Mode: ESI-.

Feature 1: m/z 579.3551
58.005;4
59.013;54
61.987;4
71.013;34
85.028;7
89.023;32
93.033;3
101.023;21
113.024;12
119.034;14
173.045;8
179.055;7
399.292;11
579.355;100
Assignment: Mass differences fit C6H12O6 to 399.292. Tentative formulas, best first: C33H47N4O5- (94% of fragment height). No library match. Collision energy 27.5.

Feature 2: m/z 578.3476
59.013;17
78.958;6
242.080;2
279.233;100 = C18H31O2-
280.237;10
504.311;34 = C25H47NO7P-
505.314;5
Assignment: Tentatively the lipid LPC 18:2 (C26H50NO7P, [M+CH3COO]-). Collision energy 27.5.

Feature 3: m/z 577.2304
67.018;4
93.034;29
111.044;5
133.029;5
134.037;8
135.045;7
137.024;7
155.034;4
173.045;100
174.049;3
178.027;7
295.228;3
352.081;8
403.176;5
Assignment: Tentative formulas, best first: C30H33N4O8- (96% of fragment height). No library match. Collision energy 27.5.

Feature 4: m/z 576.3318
59.013;22
78.958;7
242.080;3
277.218;100 = C18H29O2-
278.221;11
502.295;40 = C25H45NO7P-
503.299;6
Assignment: Ion C28H51NO9P-, likely [M+CH3COO]- of C26H48NO7P; structure open. Class: Glycerophospholipids. Collision energy 27.5.

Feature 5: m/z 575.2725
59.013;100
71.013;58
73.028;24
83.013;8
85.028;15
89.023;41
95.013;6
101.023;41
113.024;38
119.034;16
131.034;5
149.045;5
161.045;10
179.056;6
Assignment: Tentative formulas, best first: C28H39N4O9- (97% of fragment height). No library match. Collision energy 27.5.

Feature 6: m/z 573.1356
93.034;6
258.069;17 = C18H10O2-•
259.076;6 = C18H11O2-
285.056;5
287.072;6 = C19H11O3-
424.111;4 = C30H16O3-•
501.151;6 = C36H21O3-
516.138;7 = C36H20O4-•
517.145;13 = C36H21O4-
529.146;6 = C37H21O4-
545.141;18 = C37H21O5-
546.144;4
554.117;6
573.136;100 = C38H21O6- precursor
Assignment: Tentative composition C38H21O6-. Collision energy 27.5.

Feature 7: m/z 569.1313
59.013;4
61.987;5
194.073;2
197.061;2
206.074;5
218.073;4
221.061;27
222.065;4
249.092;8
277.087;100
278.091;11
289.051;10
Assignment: Tentative formulas, best first: C29H21N4O9- (95% of fragment height). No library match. Collision energy 27.5.

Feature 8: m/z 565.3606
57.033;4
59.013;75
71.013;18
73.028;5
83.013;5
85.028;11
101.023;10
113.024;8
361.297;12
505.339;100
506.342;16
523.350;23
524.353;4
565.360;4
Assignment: Mass differences fit C2H2O to 523.350, C2H4O2 to 505.339. Formula: undetermined. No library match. Collision energy 27.5.

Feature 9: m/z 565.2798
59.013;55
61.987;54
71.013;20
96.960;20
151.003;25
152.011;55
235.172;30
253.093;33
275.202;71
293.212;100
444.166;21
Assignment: Tentative formulas, best first: C27H42N4O7P- (83% of fragment height). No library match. Collision energy 27.5.

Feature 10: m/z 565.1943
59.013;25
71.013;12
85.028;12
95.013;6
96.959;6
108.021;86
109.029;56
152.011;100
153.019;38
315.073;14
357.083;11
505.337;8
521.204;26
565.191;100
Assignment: Small ions: 108.021 C4H2N3O-. Tentative formulas, best first: C28H29N4O9- (94% of fragment height). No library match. Collision energy 27.5.

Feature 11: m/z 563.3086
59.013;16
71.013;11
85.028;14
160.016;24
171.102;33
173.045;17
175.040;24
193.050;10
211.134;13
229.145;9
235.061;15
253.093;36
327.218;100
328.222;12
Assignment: Tentative formulas, best first: C28H43N4O8- (90% of fragment height). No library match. Collision energy 27.5.

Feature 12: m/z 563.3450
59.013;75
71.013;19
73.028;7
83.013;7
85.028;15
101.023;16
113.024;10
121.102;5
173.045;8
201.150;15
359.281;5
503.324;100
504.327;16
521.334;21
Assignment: Mass differences fit C2H2O to 521.334, C2H4O2 to 503.324. Tentative formulas, best first: C29H47N4O7- (88% of fragment height). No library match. Collision energy 27.5.

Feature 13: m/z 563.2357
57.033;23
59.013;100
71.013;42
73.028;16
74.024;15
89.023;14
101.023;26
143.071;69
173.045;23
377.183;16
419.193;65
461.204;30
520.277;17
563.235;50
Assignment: Composition C25H39O14-; not identified further. Collision energy 27.5.

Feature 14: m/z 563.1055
59.013;10
71.013;7
173.045;19 = C7H9O5-
191.056;8 = C7H11O6-
243.030;18 = C13H7O5-
255.030;20
271.025;34
299.020;61
300.027;31 = C15H8O7-•
314.044;36 = C16H10O7-•
315.052;100 = C16H11O7-
316.055;8
519.116;44 = C24H23O13-
520.119;6
Assignment: Likely Isorhamnetin 3-(6''-malonylglucoside), COc1cc(-c2oc3cc(O)cc(O)c3c(=O)c2OC2OC(COC(=O)CC(=O)O)C(O)C(O)C2O)ccc1O or a close isomer (C25H24O15, [M-H]-). Collision energy 27.5.
Chance of each structure for C25H24O15 [M-H]-: 0.31 Isorhamnetin 3-(6''-malonylglucoside), COc1cc(-c2oc3cc(O)cc(O)c3c(=O)c2OC2OC(COC(=O)CC(=O)O)C(O)C(O)C2O)ccc1O | 0.69 other

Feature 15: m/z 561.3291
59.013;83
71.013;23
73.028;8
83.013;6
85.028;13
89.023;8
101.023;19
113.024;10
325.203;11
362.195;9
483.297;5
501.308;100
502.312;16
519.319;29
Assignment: Mass differences fit C2H2O to 519.319, C2H4O2 to 501.308. Tentative formulas, best first: C29H45N4O7- (86% of fragment height). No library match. Collision energy 27.5.

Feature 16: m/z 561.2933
59.013;9
69.033;40
71.013;10
95.013;6
97.029;39
99.008;6
141.019;35 = C6H5O4-
173.045;9 = C7H9O5-
185.009;32 = C7H5O6-
203.019;6 = C7H7O7-
357.265;5 = C20H37O5-
375.276;100 = C20H39O6-
376.279;12
561.293;94 = C27H45O12- precursor
Assignment: Tentative composition C27H45O12-. This spectrum alone may not be enough to confirm it. Collision energy 27.5.

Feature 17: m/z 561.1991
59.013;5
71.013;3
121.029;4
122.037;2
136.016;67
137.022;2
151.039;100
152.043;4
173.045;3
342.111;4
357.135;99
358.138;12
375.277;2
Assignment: Tentative formulas, best first: C29H29N4O8- (89% of fragment height). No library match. Collision energy 27.5.

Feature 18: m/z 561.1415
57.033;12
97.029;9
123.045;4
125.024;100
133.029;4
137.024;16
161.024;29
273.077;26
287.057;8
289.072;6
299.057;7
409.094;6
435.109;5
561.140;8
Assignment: Tentative formulas, best first: C26H24F3N4O5S- (100% of fragment height). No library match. Collision energy 27.5.

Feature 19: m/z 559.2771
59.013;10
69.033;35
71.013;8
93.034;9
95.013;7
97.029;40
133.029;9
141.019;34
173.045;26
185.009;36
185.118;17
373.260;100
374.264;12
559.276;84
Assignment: Tentative formulas, best first: C28H39N4O8- (97% of fragment height). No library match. Collision energy 27.5.

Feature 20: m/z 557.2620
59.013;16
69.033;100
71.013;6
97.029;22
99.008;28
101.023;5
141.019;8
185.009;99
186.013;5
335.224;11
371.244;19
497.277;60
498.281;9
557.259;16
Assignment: Tentative formulas, best first: C28H37N4O8- (96% of fragment height). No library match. Collision energy 27.5.

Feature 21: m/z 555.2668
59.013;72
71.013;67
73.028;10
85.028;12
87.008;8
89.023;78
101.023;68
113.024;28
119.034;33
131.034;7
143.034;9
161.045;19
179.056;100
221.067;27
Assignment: Tentative formulas, best first: C25H39N4O10- (92% of fragment height). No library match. Collision energy 27.5.

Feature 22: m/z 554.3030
78.958;6
242.080;2
279.233;100 = C18H31O2-
280.237;10
504.311;42
505.314;6
Assignment: Probably LPC 18:2, C26H50NO7P, as [M+Cl]-. Collision energy 27.5.

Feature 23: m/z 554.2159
96.959;100
115.920;13
116.928;43
122.060;49
152.071;96 = C8H10NO2-
237.103;17 = C15H13N2O-
281.094;51 = C16H13N2O3-
293.094;24 = C17H13N2O3-
446.174;31 = C25H24N3O5-
478.200;50 = C26H28N3O6-
490.163;15 = C26H24N3O7-
510.226;18 = C27H32N3O7-
522.189;67 = C27H28N3O8-
554.217;22 = C28H32N3O9- precursor
Assignment: Ion C28H32N3O9-, likely [M-H]- of C28H33N3O9; structure open. Collision energy 27.5.

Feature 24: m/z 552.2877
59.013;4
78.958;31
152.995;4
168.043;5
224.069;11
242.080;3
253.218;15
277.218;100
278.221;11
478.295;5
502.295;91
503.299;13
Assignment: Tentatively the lipid LPC 18:3 (C26H48NO7P, [M+Cl]-). Collision energy 27.5.

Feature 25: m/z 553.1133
59.013;7
69.033;6
134.037;8
135.045;100 = C8H7O2-
136.048;5
151.040;5 = C8H7O3-
160.016;11
173.045;6 = C7H9O5-
175.040;20 = C10H7O3-
179.035;50 = C9H7O4-
185.009;5 = C7H5O6-
193.050;8 = C10H9O4-
337.094;22 = C16H17O8-
517.137;24 = C25H25O12-
Assignment: Tentative composition C25H26ClO12-. Collision energy 27.5.

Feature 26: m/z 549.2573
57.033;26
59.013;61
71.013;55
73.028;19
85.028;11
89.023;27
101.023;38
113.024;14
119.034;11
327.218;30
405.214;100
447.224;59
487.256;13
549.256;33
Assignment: Tentative formulas, best first: C26H37N4O9- (94% of fragment height); C27H41N4O4S2- (100% of fragment height). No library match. Collision energy 27.5.

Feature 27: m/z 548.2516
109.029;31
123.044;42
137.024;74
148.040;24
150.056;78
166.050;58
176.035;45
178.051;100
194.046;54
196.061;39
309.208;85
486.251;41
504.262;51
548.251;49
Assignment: Mass differences fit CO2 to 504.262. Formula: undetermined. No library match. Collision energy 27.5.

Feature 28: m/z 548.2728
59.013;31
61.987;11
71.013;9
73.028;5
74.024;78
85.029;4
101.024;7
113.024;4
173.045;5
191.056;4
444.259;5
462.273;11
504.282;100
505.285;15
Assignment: Mass differences fit C3H2O3 to 462.273. Formula: undetermined. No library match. Collision energy 27.5.

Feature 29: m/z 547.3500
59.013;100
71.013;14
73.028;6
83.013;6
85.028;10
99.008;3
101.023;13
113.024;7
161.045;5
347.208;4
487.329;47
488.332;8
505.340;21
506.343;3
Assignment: Mass differences fit C2H2O to 505.340, C2H4O2 to 487.329. Tentative formulas, best first: C29H47N4O6- (89% of fragment height). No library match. Collision energy 27.5.

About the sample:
Organism listed for the study: Musa balbisiana
Acquired on: Q Exactive
Data set: Reference metabolome of Musa balbisiana, several tissues, redundant spectra removed
